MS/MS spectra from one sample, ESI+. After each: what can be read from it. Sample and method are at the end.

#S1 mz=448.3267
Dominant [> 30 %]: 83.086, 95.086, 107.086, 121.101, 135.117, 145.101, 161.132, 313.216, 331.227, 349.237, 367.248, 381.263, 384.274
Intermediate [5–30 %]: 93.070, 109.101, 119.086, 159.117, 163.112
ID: Candidate ion formulas, none certain: C23H46NO7+ 0.83. If C23H46NO7+: assigned ions: 384.274 C21H38NO5+, 381.263 C22H37O5+, 367.248 C21H35O5+, 349.237 C21H33O4+, 331.227 C21H31O3+, 163.112 C11H15O+, 161.132 C12H17+, 159.117 C12H15+, 135.117 C10H15+, 119.086 C9H11+, 109.101 C8H13+, 107.086 C8H11+, 95.086 C7H11+, 93.070 C7H9+, 83.086 C6H11+. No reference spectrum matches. tR 8.6 min.

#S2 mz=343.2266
Dominant [> 30 %]: 81.070 [C6H9+], 93.070 [C7H9+], 95.086 [C7H11+], 119.086 [C9H11+], 133.101, 240.232
Intermediate [5–30 %]: 91.055 [C7H7+], 105.070 [C8H9+], 107.086 [C8H11+], 109.102 [C8H13+], 121.101, 131.086, 145.101, 147.117 [C11H15+], 159.117 [C12H15+], 173.132 [C13H17+], 325.216 [C22H29O2+], 343.226 [precursor]
ID: Composition C22H31O3+; not identified further. tR 8.7 min.
Chance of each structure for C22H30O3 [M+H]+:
  10% CC12CCC3C(CC(O)C45CC4CCC35C)C1CCC21C=CC(=O)O1
  90% something else

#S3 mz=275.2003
Dominant [> 30 %]: 81.071 [C6H9+], 91.055 [C7H7+], 93.070 [C7H9+], 95.086 [C7H11+], 105.070 [C8H9+], 107.086 [C8H11+], 109.101 [C8H13+], 119.086 [C9H11+], 121.101, 131.086, 133.101, 145.101, 147.117 [C11H15+], 159.117 [C12H15+], 173.133 [C13H17+], 215.143 [C15H19O+], 257.154, 275.201 [precursor]
ID: Composition C18H27O2+; not identified further. Likely class: Fatty Acyls. tR 8.7 min.

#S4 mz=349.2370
Dominant [> 30 %]: 79.055 [C6H7+], 81.071 [C6H9+], 91.055 [C7H7+], 93.070 [C7H9+], 95.086 [C7H11+], 97.065 [C6H9O+], 105.070 [C8H9+], 107.086 [C8H11+], 109.065 [C7H9O+], 119.086 [C9H11+], 121.101, 123.081, 131.086, 133.101, 145.101, 157.101 [C12H13+], 159.117 [C12H15+], 349.237 [precursor]
ID: Ion C21H33O4+, likely [M+H]+ of C21H32O4; structure open. tR 8.7 min.

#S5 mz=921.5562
Dominant [> 30 %]: 79.055 [C6H7+], 81.034 [C5H5O+], 81.070 [C6H9+], 91.055 [C7H7+], 93.070 [C7H9+], 95.050 [C6H7O+], 105.070 [C8H9+], 107.049 [C7H7O+], 107.086 [C8H11+], 109.065 [C7H9O+], 119.086 [C9H11+], 121.065 [C8H9O+], 125.096 [C8H13O+], 131.086, 137.060 [C8H9O2+], 145.101, 149.096 [C10H13O+], 163.112 [C11H15O+]
ID: Ion formula probably C50H81O15+. tR 8.8 min.

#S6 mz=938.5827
Dominant [> 30 %]: 79.055 [C6H7+], 81.034 [C5H5O+], 81.070 [C6H9+], 91.055 [C7H7+], 93.070 [C7H9+], 95.050 [C6H7O+], 105.070 [C8H9+], 107.049 [C7H7O+], 107.086 [C8H11+], 109.065 [C7H9O+], 121.065 [C8H9O+], 121.101, 125.096 [C8H13O+], 131.086, 137.060 [C8H9O2+], 145.101, 149.096 [C10H13O+], 163.112 [C11H15O+]
ID: Ion C50H84NO15+, likely [M+NH4]+ of C50H80O15; structure open. tR 8.9 min.

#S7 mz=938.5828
Dominant [> 30 %]: 79.055 [C6H7+], 81.034 [C5H5O+], 81.070 [C6H9+], 91.055 [C7H7+], 93.070 [C7H9+], 95.050 [C6H7O+], 105.070 [C8H9+], 107.050 [C7H7O+], 107.086 [C8H11+], 109.065 [C7H9O+], 119.086 [C9H11+], 121.065 [C8H9O+], 121.101, 131.086, 137.060 [C8H9O2+], 145.101, 149.096 [C10H13O+], 163.112 [C11H15O+]
ID: Ion C50H84NO15+, likely [M+NH4]+ of C50H80O15; structure open. tR 9.0 min.

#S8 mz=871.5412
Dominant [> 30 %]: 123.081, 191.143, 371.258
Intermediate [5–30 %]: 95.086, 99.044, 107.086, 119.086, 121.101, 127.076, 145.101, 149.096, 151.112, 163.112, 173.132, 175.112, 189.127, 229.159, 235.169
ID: By mass alone: 173.132 C13H17+, 163.112 C11H15O+, 151.112 C10H15O+, 149.096 C10H13O+, 127.076 C7H11O2+, 119.086 C9H11+, 107.086 C8H11+, 99.044 C5H7O2+, 95.086 C7H11+. Formula: undetermined. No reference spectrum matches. tR 9.0 min.

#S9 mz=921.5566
Dominant [> 30 %]: 79.055 [C6H7+], 81.034 [C5H5O+], 81.071 [C6H9+], 91.055 [C7H7+], 93.070 [C7H9+], 95.050 [C6H7O+], 105.070 [C8H9+], 107.050 [C7H7O+], 107.086 [C8H11+], 109.065 [C7H9O+], 121.065 [C8H9O+], 123.081, 125.096 [C8H13O+], 131.086, 137.060 [C8H9O2+], 145.101, 149.096 [C10H13O+], 163.112 [C11H15O+]
ID: Ion formula probably C50H81O15+. tR 9.0 min.

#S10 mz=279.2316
Dominant [> 30 %]: 81.070 [C6H9+], 95.086 [C7H11+], 109.101 [C8H13+], 279.232 [precursor]
Intermediate [5–30 %]: 79.055 [C6H7+], 93.070 [C7H9+], 105.070 [C8H9+], 107.086 [C8H11+], 119.086 [C9H11+], 121.101, 123.117 [C9H15+], 131.086, 133.101, 135.117 [C10H15+], 137.096 [C9H13O+], 145.101, 159.117, 173.132
ID: Likely the lipid FA 18:3 (C18H30O2, [M+H]+). tR 9.1 min.

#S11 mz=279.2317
Dominant [> 30 %]: 81.070 [C6H9+], 93.070 [C7H9+], 95.086 [C7H11+], 109.102 [C8H13+], 279.232 [precursor]
Intermediate [5–30 %]: 79.055 [C6H7+], 105.070 [C8H9+], 107.086 [C8H11+], 119.086 [C9H11+], 121.101, 123.117 [C9H15+], 131.086, 133.101, 135.117 [C10H15+], 145.101, 147.117 [C11H15+], 159.117, 173.133
ID: Likely the lipid FA 18:3 (C18H30O2, [M+H]+). tR 9.2 min.

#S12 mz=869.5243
Dominant [> 30 %]: 123.081
Intermediate [5–30 %]: 81.070 [C6H9+], 93.070 [C7H9+], 95.086 [C7H11+], 99.045 [C5H7O2+], 105.070 [C8H9+], 107.086 [C8H11+], 109.101 [C8H13+], 119.086 [C9H11+], 121.101, 127.075 [C7H11O2+], 133.101, 135.080 [C9H11O+], 145.101, 147.117 [C11H15+], 149.096 [C10H13O+], 159.117 [C12H15+], 163.112 [C11H15O+]
ID: Ion formula probably C46H77O15+. This ion alone may not settle the call. tR 9.2 min.

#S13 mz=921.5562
Dominant [> 30 %]: 79.055 [C6H7+], 81.034 [C5H5O+], 81.071 [C6H9+], 91.055 [C7H7+], 93.070 [C7H9+], 95.050 [C6H7O+], 105.070 [C8H9+], 107.050 [C7H7O+], 107.086 [C8H11+], 109.065 [C7H9O+], 121.065 [C8H9O+], 123.081, 131.086, 135.080 [C9H11O+], 137.060 [C8H9O2+], 145.101, 149.096 [C10H13O+], 163.112 [C11H15O+]
ID: Ion formula probably C50H81O15+. tR 9.2 min.

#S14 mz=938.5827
Dominant [> 30 %]: 79.055 [C6H7+], 81.034 [C5H5O+], 81.070 [C6H9+], 91.055 [C7H7+], 93.070 [C7H9+], 95.050 [C6H7O+], 105.070 [C8H9+], 107.049 [C7H7O+], 107.086 [C8H11+], 109.065 [C7H9O+], 119.086 [C9H11+], 121.065 [C8H9O+], 123.081, 131.086, 137.060 [C8H9O2+], 145.101, 149.096 [C10H13O+], 163.112 [C11H15O+]
ID: Ion C50H84NO15+, likely [M+NH4]+ of C50H80O15; structure open. tR 9.3 min.

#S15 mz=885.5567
Dominant [> 30 %]: 123.081
Intermediate [5–30 %]: 95.086 [C7H11+], 99.044 [C5H7O2+], 107.086 [C8H11+], 121.065 [C8H9O+], 127.075 [C7H11O2+], 131.070 [C6H11O3+], 145.101, 149.096 [C10H13O+], 151.112 [C10H15O+], 163.112 [C11H15O+], 173.132 [C13H17+], 175.112 [C12H15O+], 189.127 [C13H17O+], 191.143 [C13H19O+], 229.159 [C16H21O+], 235.169 [C15H23O2+], 371.258 [C24H35O3+]
ID: Ion formula probably C47H81O15+. tR 9.4 min.

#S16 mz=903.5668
Dominant [> 30 %]: 123.081, 191.143 [C13H19O+], 371.258 [C24H35O3+]
Intermediate [5–30 %]: 95.086 [C7H11+], 99.045 [C5H7O2+], 105.070 [C8H9+], 107.086 [C8H11+], 109.102 [C8H13+], 127.076 [C7H11O2+], 145.101, 149.096 [C10H13O+], 151.112 [C10H15O+], 163.112 [C11H15O+], 173.132 [C13H17+], 175.112 [C12H15O+], 189.127 [C13H17O+], 229.159 [C16H21O+], 235.169 [C15H23O2+]
ID: Ion formula probably C47H83O16+. This ion alone may not settle the call. tR 9.4 min.

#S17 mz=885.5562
Dominant [> 30 %]: 123.081
Intermediate [5–30 %]: 95.086 [C7H11+], 99.045 [C5H7O2+], 105.070 [C8H9+], 107.086 [C8H11+], 121.065 [C8H9O+], 127.076 [C7H11O2+], 145.101, 149.096 [C10H13O+], 151.112 [C10H15O+], 163.112 [C11H15O+], 173.133 [C13H17+], 175.112 [C12H15O+], 191.143 [C13H19O+], 229.159 [C16H21O+], 235.169 [C15H23O2+], 247.169 [C16H23O2+], 371.258 [C24H35O3+]
ID: Ion formula probably C47H81O15+. tR 9.5 min.

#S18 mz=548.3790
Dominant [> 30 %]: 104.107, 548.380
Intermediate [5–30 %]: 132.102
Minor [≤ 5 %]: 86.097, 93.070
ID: By mass alone: 132.102 C6H14NO2+, 104.107 C5H14NO+. Commonly read as 104.107 (choline), though other structures fit. Candidate ion formulas, none certain: C28H54NO9+ 0.82. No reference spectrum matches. tR 9.6 min.

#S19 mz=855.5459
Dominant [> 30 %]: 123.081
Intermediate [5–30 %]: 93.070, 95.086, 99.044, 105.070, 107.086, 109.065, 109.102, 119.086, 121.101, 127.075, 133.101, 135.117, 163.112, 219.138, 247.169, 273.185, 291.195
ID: By mass alone: 163.112 C11H15O+, 135.117 C10H15+, 127.075 C7H11O2+, 119.086 C9H11+, 109.102 C8H13+, 109.065 C7H9O+, 107.086 C8H11+, 105.070 C8H9+, 99.044 C5H7O2+, 95.086 C7H11+, 93.070 C7H9+. Formula: undetermined. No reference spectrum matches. tR 9.6 min.

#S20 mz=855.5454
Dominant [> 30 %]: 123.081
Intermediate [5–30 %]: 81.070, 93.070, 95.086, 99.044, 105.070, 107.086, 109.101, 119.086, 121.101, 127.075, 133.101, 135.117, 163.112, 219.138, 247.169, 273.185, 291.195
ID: By mass alone: 163.112 C11H15O+, 135.117 C10H15+, 127.075 C7H11O2+, 119.086 C9H11+, 109.101 C8H13+, 107.086 C8H11+, 105.070 C8H9+, 99.044 C5H7O2+, 95.086 C7H11+, 93.070 C7H9+, 81.070 C6H9+. Formula: undetermined. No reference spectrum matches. tR 9.7 min.

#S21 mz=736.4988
Dominant [> 30 %]: 79.055 [C6H7+], 81.070 [C6H9+], 91.055 [C7H7+], 93.070 [C7H9+], 95.086 [C7H11+], 107.086 [C8H11+], 109.065 [C7H9O+], 119.086 [C9H11+], 121.065 [C8H9O+], 131.086, 133.101, 137.060 [C8H9O2+], 145.101, 157.101 [C12H13+], 159.117 [C12H15+], 193.122 [C12H17O2+], 297.185 [C20H25O2+], 315.195 [C20H27O3+]
ID: Ion formula probably C41H70NO10+. tR 9.8 min.

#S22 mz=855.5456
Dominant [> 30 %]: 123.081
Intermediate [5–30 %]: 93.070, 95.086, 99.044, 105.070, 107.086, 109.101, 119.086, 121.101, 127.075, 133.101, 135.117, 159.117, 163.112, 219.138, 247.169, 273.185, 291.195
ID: By mass alone: 163.112 C11H15O+, 159.117 C12H15+, 135.117 C10H15+, 127.075 C7H11O2+, 119.086 C9H11+, 109.101 C8H13+, 107.086 C8H11+, 105.070 C8H9+, 99.044 C5H7O2+, 95.086 C7H11+, 93.070 C7H9+. Formula: undetermined. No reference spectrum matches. tR 9.8 min.

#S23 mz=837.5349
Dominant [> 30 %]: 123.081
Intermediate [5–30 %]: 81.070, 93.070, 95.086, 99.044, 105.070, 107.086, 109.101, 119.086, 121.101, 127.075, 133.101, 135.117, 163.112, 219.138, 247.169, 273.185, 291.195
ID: By mass alone: 163.112 C11H15O+, 135.117 C10H15+, 127.075 C7H11O2+, 119.086 C9H11+, 109.101 C8H13+, 107.086 C8H11+, 105.070 C8H9+, 99.044 C5H7O2+, 95.086 C7H11+, 93.070 C7H9+, 81.070 C6H9+. Formula: undetermined. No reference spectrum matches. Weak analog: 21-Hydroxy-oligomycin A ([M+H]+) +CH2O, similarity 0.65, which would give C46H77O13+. tR 9.9 min.

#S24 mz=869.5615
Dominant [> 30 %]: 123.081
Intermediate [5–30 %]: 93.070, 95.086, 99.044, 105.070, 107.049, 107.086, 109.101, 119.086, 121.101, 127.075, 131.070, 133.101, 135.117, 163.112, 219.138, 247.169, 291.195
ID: By mass alone: 163.112 C11H15O+, 135.117 C10H15+, 131.070 C6H11O3+, 127.075 C7H11O2+, 119.086 C9H11+, 109.101 C8H13+, 107.086 C8H11+, 107.049 C7H7O+, 105.070 C8H9+, 99.044 C5H7O2+, 95.086 C7H11+, 93.070 C7H9+. Formula: undetermined. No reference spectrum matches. tR 9.9 min.

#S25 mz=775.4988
Dominant [> 30 %]: 79.055 [C6H7+], 81.034 [C5H5O+], 81.070 [C6H9+], 91.055 [C7H7+], 93.070 [C7H9+], 95.050 [C6H7O+], 95.086 [C7H11+], 105.070 [C8H9+], 107.049 [C7H7O+], 107.086 [C8H11+], 119.086 [C9H11+], 121.101, 131.086, 133.101, 145.101, 147.080 [C10H11O+], 159.117 [C12H15+], 161.096 [C11H13O+]
ID: Ion formula probably C44H71O11+. tR 9.9 min.

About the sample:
Source given for the study: environmental samples
Instrument: Q Exactive
This injection: method: positive mode; material: seawater dissolved organic matter; extract: PPL solid-phase extraction; setting: sea foam
Project: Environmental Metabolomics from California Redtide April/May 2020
